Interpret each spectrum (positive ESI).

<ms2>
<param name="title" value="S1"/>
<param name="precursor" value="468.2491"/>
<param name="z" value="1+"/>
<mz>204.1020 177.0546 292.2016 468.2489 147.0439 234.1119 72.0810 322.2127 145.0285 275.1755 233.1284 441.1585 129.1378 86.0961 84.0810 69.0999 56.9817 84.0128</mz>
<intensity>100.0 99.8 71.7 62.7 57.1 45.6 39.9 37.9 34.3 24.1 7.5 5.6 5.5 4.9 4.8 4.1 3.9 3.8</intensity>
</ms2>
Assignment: Tentatively COc1cc(C=CC(=O)N(CCCCN)CCCNC(=O)C=Cc2ccc(O)cc2)ccc1O or a related isomer (C26H33N3O5, [M+H]+). Elutes at 178 s.
Fragment ions: m/z 468.2489 C26H34N3O5+ precursor | m/z 322.2127 C17H28N3O3+ | m/z 292.2016 C16H26N3O2+ | m/z 275.1755 C16H23N2O2+ | m/z 234.1119 C13H16NO3+ | m/z 233.1284 C13H17N2O2+ | m/z 204.1020 C12H14NO2+ | m/z 177.0546 C10H9O3+ | m/z 147.0439 C9H7O2+ | m/z 145.0285 C9H5O2+ | m/z 129.1378 C7H17N2+ | m/z 86.0961 C5H12N+ | m/z 84.0810 C5H10N+ | m/z 72.0810 C4H10N+
Possible structures for C26H33N3O5 [M+H]+ (probability): COc1cc(C=CC(=O)N(CCCCN)CCCNC(=O)C=Cc2ccc(O)cc2)ccc1O, p=24% | COc1cc(C=CC(=O)NCCCCNCCCNC(=O)C=Cc2ccc(O)cc2)ccc1O, p=8% | COc1cc(C=CC(=O)NCCCCN(CCCN)C(=O)C=Cc2ccc(O)cc2)ccc1O, p=3% | something else, p=65%

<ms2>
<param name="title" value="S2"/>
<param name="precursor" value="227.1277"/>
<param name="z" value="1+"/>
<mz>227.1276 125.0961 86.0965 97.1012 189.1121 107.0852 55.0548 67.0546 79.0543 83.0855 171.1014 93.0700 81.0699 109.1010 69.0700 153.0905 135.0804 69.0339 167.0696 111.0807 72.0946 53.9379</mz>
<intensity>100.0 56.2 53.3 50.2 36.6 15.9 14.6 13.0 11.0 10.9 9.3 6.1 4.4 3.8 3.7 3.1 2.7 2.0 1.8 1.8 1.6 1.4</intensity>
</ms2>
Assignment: Low-mass fragments fit 125.0961 C8H13O+, 109.1010 C8H13+, 107.0852 C8H11+, 97.1012 C7H13+, 93.0700 C7H9+, 86.0965 C5H12N+, 83.0855 C6H11+, 81.0699 C6H9+, 79.0543 C6H7+, 69.0700 C5H9+, 67.0546 C5H7+, 55.0548 C4H7+. Often a marker: 86.0965 (leucine or isoleucine immonium); isomers are possible. No formula scored well. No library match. Elutes at 188 s.

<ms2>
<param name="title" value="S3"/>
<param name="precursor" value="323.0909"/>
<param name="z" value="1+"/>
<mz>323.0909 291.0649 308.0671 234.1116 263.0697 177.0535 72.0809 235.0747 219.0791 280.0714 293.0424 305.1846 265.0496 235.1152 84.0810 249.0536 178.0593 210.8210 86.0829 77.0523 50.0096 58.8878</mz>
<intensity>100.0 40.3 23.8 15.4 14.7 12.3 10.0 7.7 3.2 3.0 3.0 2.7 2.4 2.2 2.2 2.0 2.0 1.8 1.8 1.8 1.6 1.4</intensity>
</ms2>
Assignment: Ion formula probably C19H15O5+. This ion alone may not settle the call. Elutes at 185 s.
Fragment ions: m/z 323.0909 C19H15O5+ precursor | m/z 308.0671 C18H12O5+• | m/z 291.0649 C18H11O4+ | m/z 265.0496 C16H9O4+ | m/z 263.0697 C17H11O3+ | m/z 249.0536 C16H9O3+ | m/z 235.0747 C16H11O2+

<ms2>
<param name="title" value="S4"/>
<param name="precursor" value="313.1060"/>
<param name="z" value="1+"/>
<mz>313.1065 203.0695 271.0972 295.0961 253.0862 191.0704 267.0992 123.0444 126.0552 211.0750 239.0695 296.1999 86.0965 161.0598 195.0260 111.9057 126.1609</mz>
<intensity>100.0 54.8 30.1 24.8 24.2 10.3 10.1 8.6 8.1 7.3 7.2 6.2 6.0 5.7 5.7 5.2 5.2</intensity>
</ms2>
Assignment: Mass differences fit H2O to 295.0961, C2H4O2 to 253.0862. Low-mass fragments fit 126.0552 C6H8NO2+, 123.0444 C7H7O2+, 86.0965 C5H12N+. Candidate ion formulas, none certain: C13H18ClN4O3+, score 0.08. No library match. Elutes at 169 s.

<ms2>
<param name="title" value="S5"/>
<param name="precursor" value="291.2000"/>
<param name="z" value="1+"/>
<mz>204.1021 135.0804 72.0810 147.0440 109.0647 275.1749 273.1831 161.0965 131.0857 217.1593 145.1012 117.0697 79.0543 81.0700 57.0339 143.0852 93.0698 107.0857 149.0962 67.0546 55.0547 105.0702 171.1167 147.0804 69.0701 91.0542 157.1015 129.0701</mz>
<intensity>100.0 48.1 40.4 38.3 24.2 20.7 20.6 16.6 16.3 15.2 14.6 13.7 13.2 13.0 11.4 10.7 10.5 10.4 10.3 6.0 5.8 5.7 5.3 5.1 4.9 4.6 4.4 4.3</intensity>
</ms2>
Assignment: Low-mass fragments fit 81.0700 C6H9+, 79.0543 C6H7+, 72.0810 C4H10N+, 67.0546 C5H7+, 57.0339 C3H5O+, 55.0547 C4H7+. No formula scored well. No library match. Elutes at 183 s.

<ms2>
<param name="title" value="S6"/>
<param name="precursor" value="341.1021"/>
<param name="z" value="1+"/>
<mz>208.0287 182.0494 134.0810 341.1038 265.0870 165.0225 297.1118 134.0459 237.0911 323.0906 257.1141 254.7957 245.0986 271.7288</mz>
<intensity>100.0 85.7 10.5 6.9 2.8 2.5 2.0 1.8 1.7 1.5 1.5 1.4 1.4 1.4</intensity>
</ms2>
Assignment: Ion formula probably C19H17O6+. This scan alone may not settle the call. Elutes at 174 s.

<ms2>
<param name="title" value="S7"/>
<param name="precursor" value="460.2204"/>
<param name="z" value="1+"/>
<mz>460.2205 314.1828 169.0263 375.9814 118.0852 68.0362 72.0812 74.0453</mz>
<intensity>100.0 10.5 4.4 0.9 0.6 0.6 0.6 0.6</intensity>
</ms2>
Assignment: Ion formula probably C25H31N3NaO4+. Elutes at 176 s.
Fragment ions: m/z 460.2205 C25H31N3NaO4+ precursor | m/z 314.1828 C16H25N3NaO2+ | m/z 169.0263 C9H6NaO2+ | m/z 72.0812 C4H10N+
Possible structures for C25H31N3O4 [M+Na]+ (probability): Dicoumaroyl Spermidine, O=C(C=Cc1ccc(O)cc1)NCCCCNCCCNC(=O)C=Cc1ccc(O)cc1, p=23% | something else, p=77%

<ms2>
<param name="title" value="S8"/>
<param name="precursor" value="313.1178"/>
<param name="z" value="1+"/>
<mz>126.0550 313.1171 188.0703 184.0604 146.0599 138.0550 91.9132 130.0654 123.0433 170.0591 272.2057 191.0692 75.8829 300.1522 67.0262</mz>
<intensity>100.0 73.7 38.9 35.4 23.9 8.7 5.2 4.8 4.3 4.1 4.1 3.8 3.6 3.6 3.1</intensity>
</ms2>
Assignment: [M+H]+ of C17H16N2O4; best candidate, uncertain: Calipyridone C, Cc1cc(O)cc(=O)n1C(Cc1c[nH]c2ccccc12)C(=O)O. Elutes at 165 s.
Fragment ions: m/z 313.1171 C17H17N2O4+ precursor | m/z 188.0703 C11H10NO2+ | m/z 184.0604 C8H10NO4+ | m/z 170.0591 C11H8NO+ | m/z 146.0599 C9H8NO+ | m/z 138.0550 C7H8NO2+ | m/z 130.0654 C9H8N+ | m/z 126.0550 C6H8NO2+ | m/z 123.0433 C7H7O2+
Possible structures for C17H16N2O4 [M+H]+ (probability): Calipyridone C, Cc1cc(O)cc(=O)n1C(Cc1c[nH]c2ccccc12)C(=O)O, p=50% | something else, p=50%

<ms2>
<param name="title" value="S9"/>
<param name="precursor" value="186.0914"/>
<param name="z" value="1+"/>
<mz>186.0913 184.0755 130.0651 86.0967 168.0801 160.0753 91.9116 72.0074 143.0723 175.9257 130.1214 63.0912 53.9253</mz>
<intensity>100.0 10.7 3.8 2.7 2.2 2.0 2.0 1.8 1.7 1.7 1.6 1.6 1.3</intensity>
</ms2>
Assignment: Mass differences fit H2O to 168.0801. Candidate ion formulas, none certain: C12H12NO+, score 0.96. If right, neutral C12H11NO, [M+H]+. Assuming C12H12NO+: fragment formulas: 168.0801 C12H10N+, 160.0753 C10H10NO+, 130.0651 C9H8N+. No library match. Elutes at 179 s.

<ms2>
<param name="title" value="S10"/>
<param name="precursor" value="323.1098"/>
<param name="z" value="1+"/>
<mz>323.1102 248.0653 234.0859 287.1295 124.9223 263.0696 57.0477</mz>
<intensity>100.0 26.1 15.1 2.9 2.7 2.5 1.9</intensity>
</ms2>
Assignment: Ion formula probably C14H20NaO7+. Elutes at 168 s.
Fragment ions: m/z 323.1102 C14H20NaO7+ precursor | m/z 248.0653 C11H13NaO5+• | m/z 234.0859 C11H15NaO4+•

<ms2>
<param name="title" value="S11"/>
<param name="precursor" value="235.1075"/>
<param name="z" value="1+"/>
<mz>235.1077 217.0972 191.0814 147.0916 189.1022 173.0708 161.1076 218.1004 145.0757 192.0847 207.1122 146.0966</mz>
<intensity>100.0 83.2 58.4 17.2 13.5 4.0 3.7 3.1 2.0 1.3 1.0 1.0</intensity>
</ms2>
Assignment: [M+H]+ of C12H14N2O3; best candidate, uncertain: 4-(2-hydroxyethyl)-6,7-dimethyl-1H-quinoxaline-2,3-dione, Cc1cc2[nH]c(=O)c(=O)n(CCO)c2cc1C. Elutes at 174 s.
Fragment ions: m/z 235.1077 C12H15N2O3+ precursor | m/z 217.0972 C12H13N2O2+ | m/z 191.0814 C10H11N2O2+ | m/z 189.1022 C11H13N2O+ | m/z 173.0708 C10H9N2O+ | m/z 161.1076 C10H13N2+ | m/z 147.0916 C9H11N2+
Possible structures for C12H14N2O3 [M+H]+ (probability): 4-(2-hydroxyethyl)-6,7-dimethyl-1H-quinoxaline-2,3-dione, Cc1cc2[nH]c(=O)c(=O)n(CCO)c2cc1C, p=56% | something else, p=44%

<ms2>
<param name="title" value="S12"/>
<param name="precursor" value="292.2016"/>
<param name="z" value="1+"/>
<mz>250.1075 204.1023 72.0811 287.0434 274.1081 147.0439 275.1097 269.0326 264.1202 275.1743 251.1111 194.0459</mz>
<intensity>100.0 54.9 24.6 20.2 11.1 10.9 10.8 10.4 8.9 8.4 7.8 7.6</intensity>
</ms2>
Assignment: The ion is C16H26N3O2+. This scan alone may not settle the call. Elutes at 172 s.

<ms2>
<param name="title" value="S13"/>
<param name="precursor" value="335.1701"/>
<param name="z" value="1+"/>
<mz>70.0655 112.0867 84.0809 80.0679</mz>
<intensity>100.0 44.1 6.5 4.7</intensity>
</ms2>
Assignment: Ion formula probably C16H23N4O4+. Elutes at 177 s.
Fragment ions: m/z 112.0867 C5H10N3+ | m/z 84.0809 C5H10N+ | m/z 70.0655 C4H8N+

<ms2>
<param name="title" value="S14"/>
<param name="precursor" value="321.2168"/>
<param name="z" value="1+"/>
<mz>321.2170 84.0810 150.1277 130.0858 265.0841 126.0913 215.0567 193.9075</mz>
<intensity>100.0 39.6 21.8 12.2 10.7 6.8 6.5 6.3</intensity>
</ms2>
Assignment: Candidate ion formulas, none certain: C18H29N2O3+, score 0.73. If right, neutral C18H28N2O3, [M+H]+. Assuming C18H29N2O3+: peaks explained: 150.1277 C10H16N+, 130.0858 C6H12NO2+, 126.0913 C7H12NO+, 84.0810 C5H10N+. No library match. Elutes at 162 s.

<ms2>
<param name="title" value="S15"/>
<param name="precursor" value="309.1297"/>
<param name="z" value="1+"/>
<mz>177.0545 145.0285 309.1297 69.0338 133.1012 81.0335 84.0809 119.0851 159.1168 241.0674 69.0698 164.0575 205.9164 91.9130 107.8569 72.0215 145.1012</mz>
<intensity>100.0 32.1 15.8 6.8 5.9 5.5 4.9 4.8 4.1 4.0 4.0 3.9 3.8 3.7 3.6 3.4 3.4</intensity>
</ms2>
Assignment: Ion formula probably C14H22NaO6+. This scan alone may not settle the call. Much of the strong signal is not assigned to this ion. Elutes at 165 s.

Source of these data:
Source: Mus musculus
MS platform: Q Exactive
Preparation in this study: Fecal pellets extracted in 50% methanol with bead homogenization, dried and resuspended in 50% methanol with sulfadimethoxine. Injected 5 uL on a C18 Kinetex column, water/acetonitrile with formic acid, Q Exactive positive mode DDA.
Time: day -1
Latitude and longitude as deposited: 40.10 N, 107.25 W
Treatment: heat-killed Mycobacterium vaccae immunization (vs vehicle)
Material: feces
Setting: normal light:dark cycle
Method: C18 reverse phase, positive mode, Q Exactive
Social defeat: SHC
Strain: C57BL/6N
Dataset: ONR Primary - Stool
